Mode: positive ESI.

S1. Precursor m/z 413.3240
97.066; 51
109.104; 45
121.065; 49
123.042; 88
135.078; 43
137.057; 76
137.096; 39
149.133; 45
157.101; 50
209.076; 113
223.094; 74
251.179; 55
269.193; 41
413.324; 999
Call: Small ions: 157.101 C12H13+, 149.133 C11H17+, 97.066 C6H9O+. No formula scored well. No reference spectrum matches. Retention time: 464 s.

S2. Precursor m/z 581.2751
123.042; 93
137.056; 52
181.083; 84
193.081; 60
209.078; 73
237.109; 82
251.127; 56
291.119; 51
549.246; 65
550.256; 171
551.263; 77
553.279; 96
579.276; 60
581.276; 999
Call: Precursor loses CO to 553.279, CH2O to 551.263, CH4O to 549.246. No formula scored well. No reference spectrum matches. Retention time: 494 s.

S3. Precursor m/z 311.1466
83.085; 324 <C6H11+>
88.073; 373
97.100; 278 <C7H13+>
102.092; 374
114.091; 257
121.065; 315
123.042; 296
123.080; 346 <C8H11O+ (C6H13NaO5 lost)>
135.117; 338 <C10H15+ (C4H9NaO6 lost)>
181.083; 999
183.065; 297
237.115; 257
309.128; 261
309.166; 357
Call: Best ion formula, uncertain: C14H24NaO6+. This scan alone may not settle the call. Confidence 0.78. Retention time: 537 s.

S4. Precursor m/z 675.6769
83.087; 74 <C6H11+>
97.102; 123 <C7H13+>
121.101; 90 <C9H13+>
123.041; 149
135.117; 72 <C10H15+>
149.133; 88 <C11H17+>
163.148; 75 <C12H19+>
197.077; 79
237.110; 74
303.304; 142 <C22H39+>
321.315; 285 <C22H41O+>
322.320; 95
338.341; 999 <C22H44NO+>
339.345; 244
Call: Best ion formula, uncertain: C44H87N2O2+. This scan alone may not settle the call. Confidence 0.69. Retention time: 540 s.

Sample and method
Species: Ceratotherium simum simum
Mass spectrometer: maXis
Preparation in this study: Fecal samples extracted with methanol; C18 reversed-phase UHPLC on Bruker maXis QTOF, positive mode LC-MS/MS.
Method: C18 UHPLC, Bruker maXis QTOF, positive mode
Material: feces
Extract: methanol
Project: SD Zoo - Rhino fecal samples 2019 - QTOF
Tags: rhino, transition, fecal metabolome
